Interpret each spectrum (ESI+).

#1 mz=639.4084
medium (5 to 30%) at m/z 109.1045 137.0970 [C9H13O+] 145.0241 163.1047 205.1247 274.1196 341.1204 427.3510.
tall (over 30%) at m/z 165.0911 [C10H13O2+] 166.0920.
C35H59O10+; most likely C35H58O10 as [M+H]+. No structure assigned. This scan alone may not settle the call. RT 3.1 min.

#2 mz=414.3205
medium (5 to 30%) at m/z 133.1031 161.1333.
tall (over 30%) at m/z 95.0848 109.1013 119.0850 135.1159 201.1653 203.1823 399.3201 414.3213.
Tentative composition C23H44NO5+. RT 3.1 min.

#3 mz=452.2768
medium (5 to 30%) at m/z 86.0962 [C5H12N+] 105.1090 109.1036 124.9986 185.0766 240.1045 280.2632 [C18H34NO+].
tall (over 30%) at m/z 104.1071 [C5H14NO+] 184.0744 311.2585 [C19H35O3+].
Ion formula C21H43NO7P+; adduct and structure open. This scan alone may not settle the call. RT 3.2 min.

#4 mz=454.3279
medium (5 to 30%) at m/z 86.0938 135.1184 181.0262 [C5H10O5P+] 240.0979 281.2311 452.3187 454.3286 [C22H49NO6P+ (precursor)].
tall (over 30%) at m/z 104.1062 [C5H14NO+] 124.9991 [C2H6O4P+] 184.0740 [C5H15NO4P+].
Likely the lipid LPC O-14:0 (C22H48NO6P, [M+H]+). RT 3.2 min.

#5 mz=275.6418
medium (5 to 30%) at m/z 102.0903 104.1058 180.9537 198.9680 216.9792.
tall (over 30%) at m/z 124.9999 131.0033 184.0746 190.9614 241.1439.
Unknown. RT 3.2 min.

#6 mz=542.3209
short (up to 5%) at m/z 86.0966 526.3291 542.3215 [C26H50NNaO7P+ (precursor)].
medium (5 to 30%) at m/z 104.1069 [C5H14NO+] 125.0004 146.9821 [C2H5NaO4P+] 337.2734 [C21H37O3+] 484.2506.
tall (over 30%) at m/z 184.0740 483.2478 [C23H41NaO7P+ (loss of C3H9N)].
Tentative composition C26H50NNaO7P+. RT 3.4 min.

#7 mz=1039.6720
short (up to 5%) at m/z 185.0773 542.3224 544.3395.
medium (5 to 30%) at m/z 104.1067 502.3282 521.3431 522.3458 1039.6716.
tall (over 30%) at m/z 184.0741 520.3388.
Tentative composition C52H101N2O14P2+. Some main peaks are unassigned, so the spectrum may be mixed. RT 3.4 min.

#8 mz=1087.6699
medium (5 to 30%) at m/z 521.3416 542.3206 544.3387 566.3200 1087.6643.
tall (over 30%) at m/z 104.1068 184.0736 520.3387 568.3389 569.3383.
Ion formula C56H101N2O14P2+; adduct and structure open. This ion alone may not settle the call. Some main peaks are unassigned, so the spectrum may be mixed. RT 3.4 min.

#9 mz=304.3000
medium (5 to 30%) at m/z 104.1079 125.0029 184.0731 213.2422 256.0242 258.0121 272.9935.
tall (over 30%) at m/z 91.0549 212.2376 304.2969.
Fragments with one fitting formula: 91.0549 C7H7+. Tentative formulas, best first: C21H38N+ (score 0.11, explains 24%). RT 3.5 min.

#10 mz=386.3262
short (up to 5%) at m/z 112.1223 328.2563.
medium (5 to 30%) at m/z 86.0324 109.1007 [C8H13+] 144.1038 145.1077 243.2379 327.2501.
tall (over 30%) at m/z 85.0284 [C4H5O2+] 386.3268 [C22H44NO4+ (precursor)].
Ion formula C22H44NO4+; adduct and structure open. This scan alone may not settle the call. RT 3.6 min.

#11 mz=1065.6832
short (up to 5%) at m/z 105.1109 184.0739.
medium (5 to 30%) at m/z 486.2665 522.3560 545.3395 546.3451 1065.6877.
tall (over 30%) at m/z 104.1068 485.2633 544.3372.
Ion formula C52H104N2NaO14P2+; adduct and structure open. Some main peaks are unassigned, so the spectrum may be mixed. RT 3.8 min.

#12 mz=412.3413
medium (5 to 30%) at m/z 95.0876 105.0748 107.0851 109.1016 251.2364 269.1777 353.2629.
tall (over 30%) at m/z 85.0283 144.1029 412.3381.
Fragments with one fitting formula: 109.1016 C8H13+, 107.0851 C8H11+, 85.0283 C4H5O2+. RT 3.8 min.

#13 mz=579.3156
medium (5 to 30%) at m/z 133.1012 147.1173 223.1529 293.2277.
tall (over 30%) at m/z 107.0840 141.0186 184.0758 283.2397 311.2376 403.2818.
Mass differences fit C6H8O6 to 403.2818. Fragments with one fitting formula: 147.1173 C11H15+, 141.0186 C6H5O4+, 133.1012 C10H13+. RT 3.9 min.

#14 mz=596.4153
medium (5 to 30%) at m/z 159.0294 [C6H7O5+] 187.1472 [C14H19+] 241.1945 [C18H25+] 255.2072 386.3494.
tall (over 30%) at m/z 141.0187 [C6H5O4+] 259.2047 [C18H27O+] 367.3352 [C27H43+] 368.3416 [C27H44+•] 385.3454 [C27H45O+].
C33H58NO8+; most likely C33H54O8 as [M+NH4]+. No structure assigned. RT 3.9 min.

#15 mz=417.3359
medium (5 to 30%) at m/z 189.1300.
tall (over 30%) at m/z 97.0645 [C6H9O+] 133.1033 149.0969 [C10H13O+] 159.1172 [C12H15+] 161.1326 [C12H17+] 177.1278 [C12H17O+] 381.3148 [C27H41O+ (loss of 2 H2O)] 399.3234 [C27H43O2+ (loss of H2O)] 417.3316 [C27H45O3+ (precursor)].
C27H45O3+; most likely C27H44O3 as [M+H]+. No structure assigned. RT 4.0 min.
Ranked candidates for C27H44O3 [M+H]+: 7alpha,26-dihydroxycholest-4-en-3-one, CC(CO)CCCC(C)C1CCC2C3C(O)CC4=CC(=O)CCC4(C)C3CCC12C: 0.30; 7alpha,24-dihydroxycholest-4-en-3-one, CC(C)C(O)CCC(C)C1CCC2C3C(O)CC4=CC(=O)CCC4(C)C3CCC12C: 0.03; something else: 0.67

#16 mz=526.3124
medium (5 to 30%) at m/z 88.0407 98.9849 [H4O4P+] 104.1053 155.0108 [C3H8O5P+] 173.0198 184.0735 [C5H15NO4P+] 185.0756 342.3089 354.2997 [C21H40NO3+].
tall (over 30%) at m/z 341.3046 [C21H41O3+].
Tentatively the lipid LPS 18:0 (C24H48NO9P, [M+H]+). RT 4.0 min.

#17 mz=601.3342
short (up to 5%) at m/z 123.1177 [C9H15+] 199.0236 [C8H7O6+] 343.3105.
medium (5 to 30%) at m/z 98.9828 155.0118 173.0199 [C3H10O6P+] 261.0394 [C13H9O6+] 335.0745 [C9H20O11P+] 342.3067.
tall (over 30%) at m/z 341.3048 [C21H41O3+].
Likely the lipid LPI 18:0 (C27H53O12P, [M+H]+). RT 4.1 min.

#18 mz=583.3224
medium (5 to 30%) at m/z 93.0712 98.9814 184.0734 [C9H12O4+•] 267.2671 [C18H35O+] 285.9636 305.9702 317.0609 341.3049 [C21H41O3+] 558.0157.
tall (over 30%) at m/z 155.0110 [C3H8O5P+].
Tentative composition C27H52O11P+. This ion alone may not settle the call. RT 4.1 min.

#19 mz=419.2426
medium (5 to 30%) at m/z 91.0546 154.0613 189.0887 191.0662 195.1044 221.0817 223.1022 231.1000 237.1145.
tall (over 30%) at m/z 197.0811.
Ion formula C24H35O6+; adduct and structure open. This scan alone may not settle the call. RT 4.1 min.

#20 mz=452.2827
medium (5 to 30%) at m/z 93.0685 95.0851 [C7H11+] 107.0861 [C8H11+] 120.9940 135.1188 149.1364 280.2984 [C19H38N+].
tall (over 30%) at m/z 120.0120 [C3H6NO2S+] 138.0224 [C3H8NO3S+] 162.0226 [C5H8NO3S+].
Tentatively CC(=O)NC(CS(=O)CC=C(C)CCC=C(C)CCC=C(C)CCC=C(C)C)C(=O)O (C25H41NO4S, [M+H]+). RT 4.1 min.
Ranked candidates for C25H41NO4S [M+H]+: CC(=O)NC(CS(=O)CC=C(C)CCC=C(C)CCC=C(C)CCC=C(C)C)C(=O)O: 0.52; something else: 0.48

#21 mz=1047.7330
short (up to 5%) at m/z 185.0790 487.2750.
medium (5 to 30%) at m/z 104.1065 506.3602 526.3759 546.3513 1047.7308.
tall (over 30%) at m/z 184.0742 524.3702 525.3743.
Ion formula C52H109N2O14P2+; adduct and structure open. Some main peaks are unassigned, so the spectrum may be mixed. RT 4.2 min.

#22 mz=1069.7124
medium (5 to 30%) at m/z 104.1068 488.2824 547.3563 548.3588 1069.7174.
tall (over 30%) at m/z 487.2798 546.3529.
Ion formula C52H108N2NaO14P2+; adduct and structure open. Some main peaks are unassigned, so the spectrum may be mixed. RT 4.3 min.

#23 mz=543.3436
short (up to 5%) at m/z 86.0966 105.1085 342.3068 443.2562 506.3596.
medium (5 to 30%) at m/z 104.1066 146.9821 [C2H5NaO4P+] 341.3049 [C21H41O3+] 488.2806.
tall (over 30%) at m/z 487.2798 [C23H45NaO7P+ (loss of C4H8)].
Tentative composition C27H53NaO7P+. This ion alone may not settle the call. RT 4.3 min.

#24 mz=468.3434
medium (5 to 30%) at m/z 83.0857 [C6H11+] 98.9859 113.0604 [C6H9O2+] 142.0286 155.0112 [C3H8O5P+] 295.3180 303.2315 [C20H31O2+] 312.3281 313.3282.
tall (over 30%) at m/z 294.3157 [C20H40N+].
C23H51NO6P+; most likely C23H50NO6P as [M+H]+. No structure assigned. RT 4.3 min.

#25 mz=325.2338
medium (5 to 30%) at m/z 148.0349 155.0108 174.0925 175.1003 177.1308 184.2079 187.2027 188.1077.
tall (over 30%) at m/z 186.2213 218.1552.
Ion formula C17H34NaO4+; adduct and structure open. This ion alone may not settle the call. Some main peaks are unassigned, so the spectrum may be mixed. RT 4.4 min.

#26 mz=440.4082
medium (5 to 30%) at m/z 85.0649 [C5H9O+] 112.9993.
tall (over 30%) at m/z 169.0280 283.2620 [C18H35O2+] 284.2654 300.2922 313.2722 [C19H37O3+] 340.3208 [C21H42NO2+] 341.3221 440.4063 [C27H54NO3+ (precursor)].
Tentative composition C27H54NO3+. RT 4.4 min.

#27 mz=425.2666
medium (5 to 30%) at m/z 81.0699 [C6H9+] 95.0844 109.1022 133.0849 [C6H13O3+] 239.1483 257.2484 [C16H33O2+] 314.2782.
tall (over 30%) at m/z 112.9997 [CH6O4P+] 169.0258 [C4H10O5P+] 313.2708.
C20H42O7P+; most likely C20H41O7P as [M+H]+. No structure assigned. RT 4.5 min.
Ranked candidates for C20H41O7P [M+H]+: CCCCCCCCCCCCCCCC(=O)OCC(O)COP(=O)(O)OC: 0.40; CCCCCCCCCCCCCC(=O)OC(CO)COP(=O)(O)OCCC: 0.05; something else: 0.55

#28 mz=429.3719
short (up to 5%) at m/z 109.1007 [C8H13+] 135.0826 191.1067 429.3755 [C29H49O2+ (precursor)].
medium (5 to 30%) at m/z 85.0292 [C4H5O2+] 137.0964 [C9H13O+] 144.1024 166.0945 205.1233 [C13H17O2+].
tall (over 30%) at m/z 165.0913 [C10H13O2+].
C29H49O2+; most likely C29H48O2 as [M+H]+. No structure assigned. RT 4.5 min.
Ranked candidates for C29H48O2 [M+H]+: Cc1c(C)c2c(c(C)c1O)CCC(C)(C=CCC(C)CCCC(C)CCCC(C)C)O2: 0.19; Cc1c(C)c2c(c(C)c1O)CCC(C)(CCCC(C)CCCC(C)CCC1CC1C)O2: 0.05; C=C(C)C(CCC(C)CCCC(C)C)CCC1(C)CCc2c(C)c(O)c(C)c(C)c2O1: 0.04; CCCCCCCCCCCCCC=CCC1(C)CCc2c(C)c(O)c(C)c(C)c2O1: 0.03; something else: 0.69

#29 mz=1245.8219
short (up to 5%) at m/z 141.0186 341.1227 [C16H21O8+] 587.4003.
medium (5 to 30%) at m/z 166.0951 430.3748.
tall (over 30%) at m/z 165.0915 [C10H13O2+] 429.3714 [C29H49O2+].
Tentative composition C70H117O18+. RT 4.7 min.

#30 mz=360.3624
short (up to 5%) at m/z 288.9268.
medium (5 to 30%) at m/z 92.0584 137.0620 226.2563 268.2187 269.3026 313.1598.
tall (over 30%) at m/z 91.0538 [C7H7+] 268.2997 [C18H38N+ (loss of C7H8)] 360.3610 [C25H46N+ (precursor)].
[M]+ of C25H46N: Cetalkonium, CCCCCCCCCCCCCCCC[N+](C)(C)Cc1ccccc1, or an isomer much like it. This scan alone may not settle the call. RT 4.9 min.
Ranked candidates for C25H46N [M]+: Cetalkonium, CCCCCCCCCCCCCCCC[N+](C)(C)Cc1ccccc1: 0.44; something else: 0.56

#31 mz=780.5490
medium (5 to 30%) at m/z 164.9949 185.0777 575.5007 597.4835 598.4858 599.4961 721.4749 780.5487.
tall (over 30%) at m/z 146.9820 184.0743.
Tentative composition C42H80NNaO8P+. RT 5.0 min.

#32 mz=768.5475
medium (5 to 30%) at m/z 164.9938 185.0752 563.5004 585.4882 586.4881 709.4720 766.5282 768.5516 [C41H80NNaO8P+ (precursor)].
tall (over 30%) at m/z 146.9822 [C2H5NaO4P+] 184.0729.
Tentative composition C41H80NNaO8P+. This scan alone may not settle the call. RT 5.1 min.

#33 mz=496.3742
medium (5 to 30%) at m/z 95.0878 98.9826 104.1089 173.0170 185.0770 323.3488 341.3640.
tall (over 30%) at m/z 184.0729 [C5H15NO4P+] 322.3458 [C22H44N+] 340.3584 [C22H46NO+].
C25H55NO6P+; most likely C25H54NO6P as [M+H]+. No structure assigned. Likely class: Glycerophospholipids. This scan alone may not settle the call. RT 5.2 min.
Ranked candidates for C25H54NO6P [M+H]+: 1-O-Hexadecyl-2-O-methyl-rac-glycero-3-phosphocholine, CCCCCCCCCCCCCCCCOCC(COP(=O)([O-])OCC[N+](C)(C)C)OC: 0.21; 1-O-hexadecyl-2-C-methyl-3-phosphatidylcholine, CCCCCCCCCCCCCCCCOCC(C)(O)COP(=O)([O-])OCC[N+](C)(C)C: 0.05; something else: 0.74

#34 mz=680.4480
medium (5 to 30%) at m/z 144.0617 185.0736 203.1291 282.2553 664.6193 677.4781 678.4871 680.4443 [C34H67NO10P+ (precursor)].
tall (over 30%) at m/z 184.0734 [C5H15NO4P+] 353.2676 [C21H37O4+].
C34H67NO10P+; most likely C34H66NO10P as [M+H]+. No structure assigned. Likely class: Glycerophospholipids. RT 5.2 min.

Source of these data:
Organism: Mus musculus
Acquired on: impact
Study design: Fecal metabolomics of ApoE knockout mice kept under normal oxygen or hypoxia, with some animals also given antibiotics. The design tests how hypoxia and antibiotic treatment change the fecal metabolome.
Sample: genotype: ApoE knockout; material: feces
Dataset: ApoE-Knockout Mice Hypoxia Antibiotics
Repository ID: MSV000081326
